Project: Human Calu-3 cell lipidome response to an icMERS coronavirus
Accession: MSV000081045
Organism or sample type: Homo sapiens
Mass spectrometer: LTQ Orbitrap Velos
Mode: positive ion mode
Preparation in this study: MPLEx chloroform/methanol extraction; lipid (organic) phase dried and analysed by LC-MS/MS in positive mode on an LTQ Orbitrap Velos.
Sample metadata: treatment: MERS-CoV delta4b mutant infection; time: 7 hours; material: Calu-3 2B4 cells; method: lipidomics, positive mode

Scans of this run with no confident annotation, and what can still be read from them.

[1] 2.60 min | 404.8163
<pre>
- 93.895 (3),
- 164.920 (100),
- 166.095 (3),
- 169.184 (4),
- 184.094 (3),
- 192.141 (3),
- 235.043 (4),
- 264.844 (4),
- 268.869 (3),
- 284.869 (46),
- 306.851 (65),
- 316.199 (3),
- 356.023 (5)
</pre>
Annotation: Likely inorganic or metal-containing ion. (p = 0.80)

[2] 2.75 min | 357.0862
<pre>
- 181.073 (20) (C10H10N2Na+),
- 182.024 (69) (C6H9NNaO2S+),
- 198.052 (100) (C10H9NNaO2+),
- 213.138 (3),
- 239.079 (14) (C12H12N2NaO2+),
- 253.130 (11) (C14H18N2NaO+),
- 261.021 (32) (C13H9O4S+ (loss of C3H9N2Na)),
- 262.024 (77),
- 263.015 (40),
- 274.095 (5),
- 275.100 (5) (C12H16N2NaO4+ (loss of C4H2S)),
- 285.102 (5) (C14H18N2NaOS+ (loss of C2O3)),
- 313.097 (13) (C15H18N2NaO2S+ (loss of CO2)),
- 329.092 (3)
</pre>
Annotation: Likely Penicillin G, CC1(C)SC2C(NC(=O)Cc3ccccc3)C(=O)N2C1C(=O)O or a close isomer (C16H18N2O4S, [M+Na]+). Likely class: Peptidomimetics. (p = 0.76).
Ranked candidates for C16H18N2O4S [M+Na]+: 0.76 Penicillin G, CC1(C)SC2C(NC(=O)Cc3ccccc3)C(=O)N2C1C(=O)O | 0.05 benzylpenillic acid, CC1(C)SC2C(C(=O)O)N=C(Cc3ccccc3)N2C1C(=O)O | 0.05 COC1(N=Cc2ccccc2)C(=O)N2C(C(=O)O)C(C)(C)SC21 | 0.04 CC1(C)SC(C2N=C(Cc3ccccc3)OC2=O)NC1C(=O)O | 0.10 none of these

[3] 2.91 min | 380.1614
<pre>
- 136.061 (5),
- 147.106 (5),
- 160.042 (100) (C6H10NO2S+),
- 176.070 (70) (C10H10NO2+),
- 180.135 (6),
- 296.727 (4),
- 354.150 (7)
</pre>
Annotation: Ion formula probably C18H26N3O4S+. (p = 0.71)

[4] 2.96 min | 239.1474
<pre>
- 133.085 (100) (C6H13O3+),
- 151.096 (8) (C6H15O4+ (loss of C4H8O2)),
- 177.112 (12) (C8H17O4+ (loss of C2H6O2)),
- 195.122 (9) (C8H19O5+ (loss of C2H4O)),
- 239.148 (23) (C10H23O6+ precursor)
</pre>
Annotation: Tentatively pentaethylene glycol, OCCOCCOCCOCCOCCO (C10H22O6, [M+H]+). Likely class: Organooxygen compounds. (p = 0.68).
Ranked candidates for C10H22O6 [M+H]+: 0.68 pentaethylene glycol, OCCOCCOCCOCCOCCO | 0.32 none of these

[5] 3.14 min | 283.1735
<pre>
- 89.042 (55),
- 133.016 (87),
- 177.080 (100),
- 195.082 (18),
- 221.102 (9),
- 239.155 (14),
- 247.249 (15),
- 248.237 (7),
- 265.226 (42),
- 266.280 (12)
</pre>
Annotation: The ion is C12H27O7+. This scan alone may not settle the call. Much of the strong signal is not assigned to this ion.

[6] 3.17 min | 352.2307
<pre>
- 95.086 (22) (C7H11+),
- 97.064 (67) (C6H9O+),
- 99.043 (31) (C5H7O2+),
- 101.059 (44) (C5H9O2+),
- 111.080 (25) (C7H11O+),
- 113.059 (100) (C6H9O2+),
- 123.080 (23) (C8H11O+),
- 125.059 (15) (C7H9O2+),
- 131.070 (71) (C6H11O3+),
- 141.090 (10) (C8H13O2+),
- 160.043 (9),
- 179.106 (14) (C11H15O2+),
- 244.812 (8),
- 306.207 (10)
</pre>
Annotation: Likely formula C16H30O7 ([M+NH4]+, ion C16H34NO7+). (p = 0.86)

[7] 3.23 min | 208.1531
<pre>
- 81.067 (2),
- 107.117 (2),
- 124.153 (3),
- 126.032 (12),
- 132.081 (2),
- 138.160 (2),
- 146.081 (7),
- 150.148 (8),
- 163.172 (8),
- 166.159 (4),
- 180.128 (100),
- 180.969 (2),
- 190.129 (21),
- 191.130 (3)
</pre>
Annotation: Ion formula probably C9H22NO4+. This scan alone may not settle the call. Much of the strong signal is not assigned to this ion.

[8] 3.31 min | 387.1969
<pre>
- 123.041 (40) (C5H8NaO2+),
- 137.057 (27) (C6H10NaO2+),
- 138.065 (7),
- 139.073 (9) (C6H12NaO2+),
- 181.083 (100) (C8H14NaO3+),
- 183.062 (48) (C7H12NaO4+),
- 195.098 (92) (C9H16NaO3+),
- 197.078 (13) (C8H14NaO4+),
- 239.125 (33) (C11H20NaO4+),
- 253.141 (20) (C12H22NaO4+),
- 255.120 (62) (C11H20NaO5+),
- 255.156 (7) (C12H24NaO4+),
- 313.161 (58) (C14H26NaO6+ (loss of C3H6O2)),
- 387.198 (60) (C17H32NaO8+ precursor)
</pre>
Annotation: Likely formula C17H32O8 ([M+Na]+, ion C17H32NaO8+). (p = 0.86)

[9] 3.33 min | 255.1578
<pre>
- 109.101 (5) (C8H13+),
- 123.041 (15),
- 128.953 (5),
- 137.096 (3),
- 139.075 (5) (C8H11O2+),
- 149.132 (4),
- 151.147 (5) (C11H19+),
- 175.147 (3),
- 181.083 (53),
- 191.143 (4),
- 193.158 (7) (C13H21O+ (loss of CH2O3)),
- 195.137 (100) (C12H19O2+ (loss of C2H4O2)),
- 223.093 (5),
- 255.155 (15)
</pre>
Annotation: Likely formula C14H22O4 ([M+H]+, ion C14H23O4+). (p = 0.85)

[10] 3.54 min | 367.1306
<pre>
- 90.054 (10) (C3H8NO2+),
- 91.054 (4),
- 114.037 (5) (C5H8NS+),
- 116.071 (6) (C5H10NO2+),
- 160.042 (100) (C6H10NO2S+),
- 176.070 (7) (C10H10NO2+),
- 200.037 (8) (C8H10NO3S+),
- 203.081 (5) (C11H11N2O2+),
- 208.095 (8),
- 217.063 (45),
- 220.042 (19) (C11H10NO2S+),
- 232.065 (5),
- 234.058 (11) (C12H12NO2S+),
- 335.105 (24) (C16H19N2O4S+ (loss of CH4O))
</pre>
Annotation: [M+H]+ of C17H22N2O5S, probably COC(=O)C(NC(=O)Cc1ccccc1)C1NC(C(=O)O)C(C)(C)S1. Likely class: Carboxylic acids and derivatives. (p = 0.72).
Ranked candidates for C17H22N2O5S [M+H]+: 0.72 COC(=O)C(NC(=O)Cc1ccccc1)C1NC(C(=O)O)C(C)(C)S1 | 0.28 none of these

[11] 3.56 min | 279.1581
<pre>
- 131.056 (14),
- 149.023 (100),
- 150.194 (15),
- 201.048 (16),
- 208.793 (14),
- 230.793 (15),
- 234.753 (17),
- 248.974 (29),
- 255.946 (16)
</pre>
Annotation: Ion formula probably C16H23O4+. This scan alone may not settle the call.

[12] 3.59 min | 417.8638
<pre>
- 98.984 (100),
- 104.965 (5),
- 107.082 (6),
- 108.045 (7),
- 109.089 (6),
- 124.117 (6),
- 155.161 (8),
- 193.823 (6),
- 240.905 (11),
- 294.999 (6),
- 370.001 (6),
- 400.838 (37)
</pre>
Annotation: Likely inorganic or metal-containing ion. (p = 0.80)

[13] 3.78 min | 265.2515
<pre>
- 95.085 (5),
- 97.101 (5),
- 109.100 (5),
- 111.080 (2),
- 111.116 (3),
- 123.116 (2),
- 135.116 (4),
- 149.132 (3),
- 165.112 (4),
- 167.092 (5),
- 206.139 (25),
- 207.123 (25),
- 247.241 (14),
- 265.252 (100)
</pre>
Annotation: Ion formula probably C18H33O+.

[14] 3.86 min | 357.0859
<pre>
- 133.086 (3),
- 181.073 (20) (C10H10N2Na+),
- 182.024 (67) (C6H9NNaO2S+),
- 198.052 (100) (C10H9NNaO2+),
- 213.139 (2),
- 239.078 (12) (C12H12N2NaO2+),
- 253.131 (6) (C14H18N2NaO+),
- 262.025 (3),
- 285.102 (5) (C14H18N2NaOS+ (loss of C2O3)),
- 313.097 (11) (C15H18N2NaO2S+ (loss of CO2)),
- 329.091 (3),
- 357.086 (19) (C16H18N2NaO4S+ precursor)
</pre>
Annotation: Likely Penicillin G, CC1(C)SC2C(NC(=O)Cc3ccccc3)C(=O)N2C1C(=O)O or a close isomer (C16H18N2O4S, [M+Na]+). Likely class: Peptidomimetics. (p = 0.89).
Ranked candidates for C16H18N2O4S [M+Na]+: 0.89 Penicillin G, CC1(C)SC2C(NC(=O)Cc3ccccc3)C(=O)N2C1C(=O)O | 0.11 none of these

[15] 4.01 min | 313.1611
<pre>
- 95.047 (2),
- 123.041 (8) (C5H8NaO2+),
- 133.086 (3) (C6H13O3+),
- 134.088 (2),
- 137.057 (2),
- 138.065 (7),
- 140.142 (2),
- 181.083 (69) (C8H14NaO3+),
- 183.062 (23) (C7H12NaO4+),
- 195.098 (11) (C9H16NaO3+),
- 239.125 (3) (C11H20NaO4+ (loss of C3H6O2)),
- 255.120 (8) (C11H20NaO5+ (loss of C3H6O)),
- 271.166 (3),
- 313.161 (100) (C14H26NaO6+ precursor)
</pre>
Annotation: Likely formula C14H26O6 ([M+Na]+, ion C14H26NaO6+). (p = 0.87)

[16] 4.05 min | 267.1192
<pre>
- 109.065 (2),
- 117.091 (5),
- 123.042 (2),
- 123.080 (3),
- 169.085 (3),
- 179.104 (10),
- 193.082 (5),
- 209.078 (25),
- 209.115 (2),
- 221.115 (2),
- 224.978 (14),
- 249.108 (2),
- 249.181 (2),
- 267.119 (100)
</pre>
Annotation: Fragments with one fitting formula: 123.080 C8H11O+, 117.091 C6H13O2+, 109.065 C7H9O+. No confident formula. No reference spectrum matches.

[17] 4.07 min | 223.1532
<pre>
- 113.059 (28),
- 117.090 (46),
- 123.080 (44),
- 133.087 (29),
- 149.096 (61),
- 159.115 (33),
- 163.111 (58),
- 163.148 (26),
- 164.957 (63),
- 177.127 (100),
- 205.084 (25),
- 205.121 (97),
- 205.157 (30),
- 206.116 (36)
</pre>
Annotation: Ion formula probably C10H23O5+.

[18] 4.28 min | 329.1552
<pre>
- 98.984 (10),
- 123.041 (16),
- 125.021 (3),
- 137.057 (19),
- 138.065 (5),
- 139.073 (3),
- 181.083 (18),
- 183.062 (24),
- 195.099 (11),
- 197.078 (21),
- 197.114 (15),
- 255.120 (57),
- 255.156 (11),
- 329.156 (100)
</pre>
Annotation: Mass differences fit C2H2O3 to 255.156, C5H8O4 to 197.114. Candidate ion formulas, none certain: C14H26NaO7+, score 0.19. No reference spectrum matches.

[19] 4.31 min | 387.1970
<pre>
- 123.041 (8) (C5H8NaO2+),
- 137.057 (7) (C6H10NaO2+),
- 181.083 (27) (C8H14NaO3+),
- 183.062 (28) (C7H12NaO4+),
- 195.099 (35) (C9H16NaO3+),
- 197.115 (6) (C9H18NaO3+),
- 239.125 (5) (C11H20NaO4+),
- 253.141 (9) (C12H22NaO4+),
- 255.120 (32) (C11H20NaO5+),
- 255.156 (12) (C12H24NaO4+),
- 313.161 (32) (C14H26NaO6+ (loss of C3H6O2)),
- 313.194 (7),
- 327.214 (9),
- 387.199 (100) (C17H32NaO8+ precursor)
</pre>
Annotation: Likely formula C17H32O8 ([M+Na]+, ion C17H32NaO8+). (p = 0.85)

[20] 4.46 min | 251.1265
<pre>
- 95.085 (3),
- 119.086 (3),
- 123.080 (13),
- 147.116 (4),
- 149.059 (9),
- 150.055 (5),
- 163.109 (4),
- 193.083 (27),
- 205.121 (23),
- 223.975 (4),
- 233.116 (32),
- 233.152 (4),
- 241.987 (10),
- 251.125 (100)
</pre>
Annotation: Mass differences fit H2O to 233.116, CH2O2 to 205.121, C5H8O4 to 119.086. Fragments with one fitting formula: 147.116 C11H15+, 123.080 C8H11O+, 119.086 C9H11+, 95.085 C7H11+. No confident formula. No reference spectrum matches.

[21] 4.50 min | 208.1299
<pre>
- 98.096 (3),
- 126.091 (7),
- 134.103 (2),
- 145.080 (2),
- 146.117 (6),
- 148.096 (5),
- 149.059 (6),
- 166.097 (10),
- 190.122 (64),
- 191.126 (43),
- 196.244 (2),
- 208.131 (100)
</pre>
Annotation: Fragments with one fitting formula: 166.097 C8H12N3O+, 148.096 C6H14NO3+, 146.117 C7H16NO2+, 126.091 C7H12NO+. No confident formula. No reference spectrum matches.

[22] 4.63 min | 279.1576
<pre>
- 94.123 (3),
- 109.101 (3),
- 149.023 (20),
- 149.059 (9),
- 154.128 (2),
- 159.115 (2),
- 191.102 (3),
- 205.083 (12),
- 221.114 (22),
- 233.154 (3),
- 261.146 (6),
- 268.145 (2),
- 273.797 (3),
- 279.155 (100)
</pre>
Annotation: Mass differences fit CH2O2 to 233.154. Fragments with one fitting formula: 109.101 C8H13+. No confident formula. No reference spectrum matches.

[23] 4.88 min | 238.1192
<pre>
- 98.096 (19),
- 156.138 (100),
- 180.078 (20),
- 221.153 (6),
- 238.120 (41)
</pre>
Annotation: Fragments with one fitting formula: 156.138 C9H18NO+, 98.096 C6H12N+. Candidate ion formulas, none certain: C9H21NO4P+, score 0.18. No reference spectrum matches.

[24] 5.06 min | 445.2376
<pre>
- 123.042 (9) (C5H8NaO2+),
- 181.083 (25) (C8H14NaO3+),
- 195.098 (29) (C9H16NaO3+),
- 239.124 (13) (C11H20NaO4+),
- 253.140 (35) (C12H22NaO4+),
- 255.118 (9),
- 255.155 (9) (C12H24NaO4+),
- 311.183 (9) (C15H28NaO5+),
- 313.161 (13) (C14H26NaO6+),
- 313.196 (23) (C15H30NaO5+),
- 341.016 (10),
- 371.205 (39) (C19H31O7+ (loss of CH7NaO2)),
- 385.255 (38),
- 445.239 (100) (C20H38NaO9+ precursor)
</pre>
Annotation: Ion formula probably C20H38NaO9+. (p = 0.69)

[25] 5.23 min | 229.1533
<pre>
- 92.893 (5),
- 96.964 (4),
- 123.116 (7) (C9H15+),
- 127.039 (10) (C6H7O3+),
- 128.953 (8),
- 139.111 (6) (C9H15O+ (loss of C2H6N2O2)),
- 155.070 (53) (C8H11O3+ (loss of C3H10N2)),
- 169.133 (10) (C9H17N2O+ (loss of C2H4O2)),
- 173.097 (6),
- 193.124 (6),
- 201.031 (4),
- 229.154 (100) (C11H21N2O3+ precursor)
</pre>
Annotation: The ion is C11H21N2O3+. This scan alone may not settle the call. (p = 0.91)

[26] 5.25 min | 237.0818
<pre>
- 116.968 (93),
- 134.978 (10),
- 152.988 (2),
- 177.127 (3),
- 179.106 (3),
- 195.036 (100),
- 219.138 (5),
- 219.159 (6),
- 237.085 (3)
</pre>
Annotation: Probably not a sample metabolite as such: calcium adduct ion, CaC8H21O3S+. (p = 0.93)

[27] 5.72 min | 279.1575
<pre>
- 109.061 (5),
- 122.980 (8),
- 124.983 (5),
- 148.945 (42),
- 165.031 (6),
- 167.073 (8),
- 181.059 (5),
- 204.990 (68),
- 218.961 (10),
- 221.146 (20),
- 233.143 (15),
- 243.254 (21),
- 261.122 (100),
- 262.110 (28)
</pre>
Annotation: The ion is C16H23O4+. This scan alone may not settle the call. Much of the strong signal is not assigned to this ion.

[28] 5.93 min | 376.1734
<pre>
- 91.054 (11) (C7H7+),
- 100.112 (7),
- 108.985 (6),
- 128.953 (16),
- 135.080 (25) (C9H11O+),
- 161.096 (9) (C11H13O+),
- 191.106 (100) (C12H15O2+),
- 209.117 (63) (C12H17O3+),
- 263.045 (23),
- 264.048 (28) (C12H10NO6+),
- 270.242 (9),
- 319.108 (20),
- 320.111 (86) (C16H18NO6+ (loss of C4H8)),
- 359.230 (7)
</pre>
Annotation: Ion formula probably C20H26NO6+. (p = 0.81)

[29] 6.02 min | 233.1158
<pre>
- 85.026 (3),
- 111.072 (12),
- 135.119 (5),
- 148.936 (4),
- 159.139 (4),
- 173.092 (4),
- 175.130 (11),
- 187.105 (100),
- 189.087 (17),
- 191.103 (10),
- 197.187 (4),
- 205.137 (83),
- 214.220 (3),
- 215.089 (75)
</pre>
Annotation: The ion is C14H17O3+. This scan alone may not settle the call. Much of the strong signal is not assigned to this ion.
